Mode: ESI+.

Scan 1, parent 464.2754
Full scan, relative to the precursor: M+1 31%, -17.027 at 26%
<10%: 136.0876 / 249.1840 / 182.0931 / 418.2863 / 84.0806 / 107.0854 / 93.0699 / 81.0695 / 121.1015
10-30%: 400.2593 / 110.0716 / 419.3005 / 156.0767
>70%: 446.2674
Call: Mass differences fit CH2O2 + H2O to 400.2593. By mass alone: 156.0767 C6H10N3O2+, 121.1015 C9H13+, 110.0716 C5H8N3+, 107.0854 C8H11+, 93.0699 C7H9+, 84.0806 C5H10N+, 81.0695 C6H9+. RT = 8.8 min CE 32.

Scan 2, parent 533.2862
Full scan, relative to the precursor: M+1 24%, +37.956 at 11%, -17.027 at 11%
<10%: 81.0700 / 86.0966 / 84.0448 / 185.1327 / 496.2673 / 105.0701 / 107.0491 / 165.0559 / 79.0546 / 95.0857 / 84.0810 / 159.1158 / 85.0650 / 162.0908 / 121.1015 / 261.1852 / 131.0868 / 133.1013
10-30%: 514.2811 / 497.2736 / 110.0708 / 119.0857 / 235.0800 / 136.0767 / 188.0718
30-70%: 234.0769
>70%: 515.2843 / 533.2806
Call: By mass alone: 121.1015 C9H13+, 119.0857 C9H11+, 110.0708 C5H8N3+, 107.0491 C7H7O+, 105.0701 C8H9+, 95.0857 C7H11+, 86.0966 C5H12N+, 85.0650 C5H9O+, 84.0810 C5H10N+, 84.0448 C4H6NO+, 81.0700 C6H9+, 79.0546 C6H7+. RT = 8.7 min CE 32.

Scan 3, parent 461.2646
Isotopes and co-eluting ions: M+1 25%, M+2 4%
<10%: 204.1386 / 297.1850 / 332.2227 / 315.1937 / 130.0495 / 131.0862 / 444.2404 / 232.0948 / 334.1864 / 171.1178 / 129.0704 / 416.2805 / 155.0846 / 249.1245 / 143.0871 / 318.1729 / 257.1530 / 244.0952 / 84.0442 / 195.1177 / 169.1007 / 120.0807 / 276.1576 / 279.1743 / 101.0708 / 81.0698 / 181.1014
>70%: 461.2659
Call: Ion C25H37N2O6+, likely [M+H]+ of C25H36N2O6; structure open. Estimated probability 0.74. RT = 8.8 min CE 32.
Peak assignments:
461.2659 = C25H37N2O6+ precursor
332.2227 = C20H30NO3+
297.1850 = C20H25O2+
279.1743 = C20H23O+
257.1530 = C17H21O2+
249.1245 = C13H17N2O3+
244.0952 = C11H16O6+•
204.1386 = C13H18NO+
195.1177 = C15H15+
181.1014 = C14H13+
171.1178 = C13H15+
169.1007 = C13H13+
131.0862 = C10H11+
130.0495 = C5H8NO3+
129.0704 = C10H9+
120.0807 = C8H10N+
101.0708 = C4H9N2O+
84.0442 = C4H6NO+
81.0698 = C6H9+
Possible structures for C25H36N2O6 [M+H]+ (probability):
Platencin A5, C=C1CC23C=CC(=O)C(C)(CCCC(C)C(=O)NC(CCC(N)=O)C(=O)O)C2CC1CC3O, p=20%
NC(=O)CCC(NC(=O)CCCC=CCC1C=CC(=O)C1=CC=CCCCCCO)C(=O)O (in silico), p=3%
other, p=77%

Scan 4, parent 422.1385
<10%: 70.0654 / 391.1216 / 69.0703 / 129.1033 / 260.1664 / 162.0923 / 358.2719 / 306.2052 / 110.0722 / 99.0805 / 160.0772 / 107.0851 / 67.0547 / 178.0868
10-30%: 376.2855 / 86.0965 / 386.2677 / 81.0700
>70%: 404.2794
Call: By mass alone: 86.0965 C5H12N+, 81.0700 C6H9+, 70.0654 C4H8N+, 69.0703 C5H9+. The spectrum may be mixed. RT = 8.7 min CE 32.

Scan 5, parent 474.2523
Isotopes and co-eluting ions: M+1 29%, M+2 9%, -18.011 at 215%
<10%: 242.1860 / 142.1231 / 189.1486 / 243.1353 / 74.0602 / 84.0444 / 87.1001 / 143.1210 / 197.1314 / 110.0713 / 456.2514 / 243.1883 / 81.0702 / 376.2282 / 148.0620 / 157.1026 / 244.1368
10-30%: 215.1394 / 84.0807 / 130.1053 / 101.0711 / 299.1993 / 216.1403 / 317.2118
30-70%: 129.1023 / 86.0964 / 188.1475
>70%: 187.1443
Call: Composition C23H40NO7S+; not identified further. A better scan would help confirm this. Much of the strong signal is not assigned to this ion. RT = 8.7 min CE 32.

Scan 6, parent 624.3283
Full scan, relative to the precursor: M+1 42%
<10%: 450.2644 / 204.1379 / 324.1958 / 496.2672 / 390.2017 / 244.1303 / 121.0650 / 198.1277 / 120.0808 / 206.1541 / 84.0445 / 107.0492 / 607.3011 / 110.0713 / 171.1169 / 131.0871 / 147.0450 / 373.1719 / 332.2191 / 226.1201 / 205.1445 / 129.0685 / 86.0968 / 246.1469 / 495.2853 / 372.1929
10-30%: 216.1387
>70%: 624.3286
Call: Mass differences fit NH3 to 607.3011, C5H7NO3 to 495.2853. By mass alone: 171.1169 C13H15+, 121.0650 C8H9O+, 120.0808 C8H10N+, 110.0713 C5H8N3+, 107.0492 C7H7O+, 86.0968 C5H12N+, 84.0445 C4H6NO+. RT = 8.7 min CE 32.

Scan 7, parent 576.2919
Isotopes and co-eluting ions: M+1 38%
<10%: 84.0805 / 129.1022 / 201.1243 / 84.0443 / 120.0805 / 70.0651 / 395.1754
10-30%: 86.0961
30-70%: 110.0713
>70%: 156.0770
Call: By mass alone: 156.0770 C6H10N3O2+, 129.1022 C6H13N2O+, 120.0805 C8H10N+, 110.0713 C5H8N3+, 86.0961 C5H12N+, 84.0805 C5H10N+, 84.0443 C4H6NO+, 70.0651 C4H8N+. RT = 8.7 min CE 32.

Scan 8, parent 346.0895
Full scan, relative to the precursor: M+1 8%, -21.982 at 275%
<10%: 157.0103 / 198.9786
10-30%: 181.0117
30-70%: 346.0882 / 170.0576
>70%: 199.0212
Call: Ion formula probably C15H17NNaO7+. Estimated probability 0.81. RT = 8.7 min CE 32.
Peak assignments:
346.0882 = C15H17NNaO7+ precursor
199.0212 = C6H8NaO6+
181.0117 = C6H6NaO5+
170.0576 = C9H9NNaO+
157.0103 = C4H6NaO5+

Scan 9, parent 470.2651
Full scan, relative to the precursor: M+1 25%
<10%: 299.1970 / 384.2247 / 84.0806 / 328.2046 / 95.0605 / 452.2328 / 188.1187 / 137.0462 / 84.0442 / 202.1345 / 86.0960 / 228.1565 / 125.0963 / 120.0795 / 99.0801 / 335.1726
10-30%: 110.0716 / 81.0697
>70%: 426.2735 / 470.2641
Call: By mass alone: 137.0462 C5H5N4O+, 110.0716 C5H8N3+, 95.0605 C5H7N2+, 84.0806 C5H10N+, 84.0442 C4H6NO+, 81.0697 C6H9+. RT = 8.7 min CE 32.

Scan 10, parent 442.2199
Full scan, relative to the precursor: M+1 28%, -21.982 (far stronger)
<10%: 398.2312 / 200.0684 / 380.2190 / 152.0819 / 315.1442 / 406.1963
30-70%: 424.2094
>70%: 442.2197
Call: Ion C18H37NO9P+, likely [M+H]+ of C18H36NO9P; structure open. A better scan would help confirm this. Estimated probability 0.85. RT = 8.7 min CE 32.
Peak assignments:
442.2197 = C18H37NO9P+ precursor
424.2094 = C18H35NO8P+ (H2O lost)
398.2312 = C17H37NO7P+ (CO2 lost)
380.2190 = C17H35NO6P+ (CH2O3 lost)
200.0684 = C5H15NO5P+

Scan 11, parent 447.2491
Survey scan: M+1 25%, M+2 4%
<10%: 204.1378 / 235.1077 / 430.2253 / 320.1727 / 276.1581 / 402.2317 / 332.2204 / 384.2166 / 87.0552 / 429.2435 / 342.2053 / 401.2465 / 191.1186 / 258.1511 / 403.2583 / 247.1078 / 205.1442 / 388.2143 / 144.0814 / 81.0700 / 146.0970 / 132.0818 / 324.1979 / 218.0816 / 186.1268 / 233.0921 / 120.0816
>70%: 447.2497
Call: Ion formula probably C24H35N2O6+. Estimated probability 0.77. RT = 8.7 min CE 32.
Peak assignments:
447.2497 = C24H35N2O6+ precursor
403.2583 = C23H35N2O4+ (CO2 lost)
384.2166 = C23H30NO4+ (CH5NO2 lost)
320.1727 = C17H24N2O4+•
247.1078 = C13H15N2O3+
235.1077 = C12H15N2O3+
233.0921 = C12H13N2O3+
218.0816 = C12H12NO3+
204.1378 = C13H18NO+
191.1186 = C11H15N2O+
146.0970 = C10H12N+
144.0814 = C10H10N+
132.0818 = C9H10N+
120.0816 = C8H10N+
87.0552 = C3H7N2O+
81.0700 = C6H9+

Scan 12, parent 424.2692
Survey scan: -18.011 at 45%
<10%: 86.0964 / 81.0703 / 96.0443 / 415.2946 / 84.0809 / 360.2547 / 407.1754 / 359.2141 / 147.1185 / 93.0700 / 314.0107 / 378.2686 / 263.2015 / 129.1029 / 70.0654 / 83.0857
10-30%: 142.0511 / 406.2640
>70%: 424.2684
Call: Composition C23H38NO6+; not identified further. A better scan would help confirm this. RT = 8.7 min CE 32.

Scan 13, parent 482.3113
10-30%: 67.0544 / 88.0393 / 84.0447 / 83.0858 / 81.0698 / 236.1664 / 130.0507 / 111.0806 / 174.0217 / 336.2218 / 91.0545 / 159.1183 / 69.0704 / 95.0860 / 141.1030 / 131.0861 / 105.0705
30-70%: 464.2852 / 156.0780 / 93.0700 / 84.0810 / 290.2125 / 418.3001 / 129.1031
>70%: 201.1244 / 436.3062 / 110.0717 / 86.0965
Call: Mass differences fit CH2O2 to 436.3062. By mass alone: 131.0861 C10H11+, 111.0806 C7H11O+, 110.0717 C5H8N3+, 105.0705 C8H9+, 95.0860 C7H11+, 93.0700 C7H9+, 91.0545 C7H7+, 88.0393 C3H6NO2+, 86.0965 C5H12N+, 84.0810 C5H10N+, 84.0447 C4H6NO+, 83.0858 C6H11+, 81.0698 C6H9+, 69.0704 C5H9+, 67.0544 C5H7+. The spectrum may be mixed. RT = 8.7 min CE 32.

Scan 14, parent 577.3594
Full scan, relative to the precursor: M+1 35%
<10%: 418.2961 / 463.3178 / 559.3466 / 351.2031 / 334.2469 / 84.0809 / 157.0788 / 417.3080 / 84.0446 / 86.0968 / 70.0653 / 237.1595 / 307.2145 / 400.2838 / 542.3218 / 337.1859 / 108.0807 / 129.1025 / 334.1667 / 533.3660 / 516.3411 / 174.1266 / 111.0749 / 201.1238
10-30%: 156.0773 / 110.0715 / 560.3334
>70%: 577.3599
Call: Ion formula probably C30H49N4O7+. Estimated probability 0.63. RT = 8.7 min CE 32.
Peak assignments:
577.3599 = C30H49N4O7+ precursor
560.3334 = C30H46N3O7+ (NH3 lost)
542.3218 = C30H44N3O6+ (H2O + NH3 lost)
463.3178 = C26H43N2O5+
418.2961 = C25H40NO4+
417.3080 = C20H41N4O5+
351.2031 = C17H27N4O4+
307.2145 = C18H29NO3+•
237.1595 = C13H21N2O2+
201.1238 = C9H17N2O3+
156.0773 = C6H10N3O2+
129.1025 = C6H13N2O+
110.0715 = C5H8N3+
108.0807 = C7H10N+
86.0968 = C5H12N+
84.0809 = C5H10N+
84.0446 = C4H6NO+
70.0653 = C4H8N+

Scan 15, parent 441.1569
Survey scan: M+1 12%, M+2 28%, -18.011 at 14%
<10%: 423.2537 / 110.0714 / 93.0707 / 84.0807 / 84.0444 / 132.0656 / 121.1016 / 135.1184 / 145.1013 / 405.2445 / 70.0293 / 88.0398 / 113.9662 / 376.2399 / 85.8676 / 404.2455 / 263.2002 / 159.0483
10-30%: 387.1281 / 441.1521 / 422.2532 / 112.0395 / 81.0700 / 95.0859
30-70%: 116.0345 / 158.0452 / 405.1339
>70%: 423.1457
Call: Mass differences fit H2O to 423.1457. By mass alone: 158.0452 C6H8NO4+, 145.1013 C11H13+, 132.0656 C5H10NO3+, 121.1016 C9H13+, 116.0345 C4H6NO3+, 112.0395 C5H6NO2+, 110.0714 C5H8N3+, 95.0859 C7H11+, 88.0398 C3H6NO2+, 84.0807 C5H10N+, 84.0444 C4H6NO+, 81.0700 C6H9+, 70.0293 C3H4NO+. RT = 8.7 min CE 32.

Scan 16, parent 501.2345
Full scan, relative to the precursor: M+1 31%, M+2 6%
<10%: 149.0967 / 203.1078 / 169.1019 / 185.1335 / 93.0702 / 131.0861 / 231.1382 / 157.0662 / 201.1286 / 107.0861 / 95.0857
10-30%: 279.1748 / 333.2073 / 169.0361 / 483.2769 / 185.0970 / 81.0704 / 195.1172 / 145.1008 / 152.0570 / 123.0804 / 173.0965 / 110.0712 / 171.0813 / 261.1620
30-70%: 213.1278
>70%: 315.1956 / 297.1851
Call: By mass alone: 169.1019 C13H13+, 149.0967 C10H13O+, 145.1008 C11H13+, 131.0861 C10H11+, 123.0804 C8H11O+, 110.0712 C5H8N3+, 107.0861 C8H11+, 95.0857 C7H11+, 93.0702 C7H9+, 81.0704 C6H9+. RT = 8.7 min CE 32.

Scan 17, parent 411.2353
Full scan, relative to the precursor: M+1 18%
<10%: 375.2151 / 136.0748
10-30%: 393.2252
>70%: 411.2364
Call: Ion formula probably C20H36NaO7+. A better scan would help confirm this. Estimated probability 0.72. RT = 8.7 min CE 32.
Peak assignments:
411.2364 = C20H36NaO7+ precursor
393.2252 = C20H34NaO6+ (H2O lost)

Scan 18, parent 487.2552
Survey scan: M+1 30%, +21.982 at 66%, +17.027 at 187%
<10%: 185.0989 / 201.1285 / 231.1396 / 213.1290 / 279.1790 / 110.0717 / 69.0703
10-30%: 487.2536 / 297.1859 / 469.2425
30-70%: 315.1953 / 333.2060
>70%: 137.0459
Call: Ion C25H35N4O6+, likely [M+H]+ of C25H34N4O6; structure open. A better scan would help confirm this. Estimated probability 0.73. RT = 8.7 min CE 32.
Peak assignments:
487.2536 = C25H35N4O6+ precursor
333.2060 = C20H29O4+
315.1953 = C20H27O3+
297.1859 = C20H25O2+
201.1285 = C14H17O+
137.0459 = C5H5N4O+
110.0717 = C5H8N3+
69.0703 = C5H9+

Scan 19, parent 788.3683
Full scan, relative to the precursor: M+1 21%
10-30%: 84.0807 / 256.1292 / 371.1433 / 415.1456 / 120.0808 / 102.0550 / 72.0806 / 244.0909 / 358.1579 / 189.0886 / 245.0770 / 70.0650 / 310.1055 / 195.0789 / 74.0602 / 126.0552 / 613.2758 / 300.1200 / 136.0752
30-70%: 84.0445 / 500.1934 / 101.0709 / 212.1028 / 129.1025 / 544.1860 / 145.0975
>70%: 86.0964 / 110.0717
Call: By mass alone: 145.0975 C6H13N2O2+, 129.1025 C6H13N2O+, 126.0552 C6H8NO2+, 120.0808 C8H10N+, 110.0717 C5H8N3+, 102.0550 C4H8NO2+, 101.0709 C4H9N2O+, 86.0964 C5H12N+, 84.0807 C5H10N+, 84.0445 C4H6NO+, 74.0602 C3H8NO+, 72.0806 C4H10N+, 70.0650 C4H8N+. RT = 8.7 min CE 32.

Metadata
Source: Homo sapiens
Instrument: Thermo Q Exactive HF-X Orbitrap
This injection: clinical group: low semen quality; material: seminal plasma; birth outcome: Not-live birth; chromatography: Reversed phase; Acquity UPLC HSS T3 C18 (100 x 2.1mm, 1.8um); seminal quality: LSQ
Title: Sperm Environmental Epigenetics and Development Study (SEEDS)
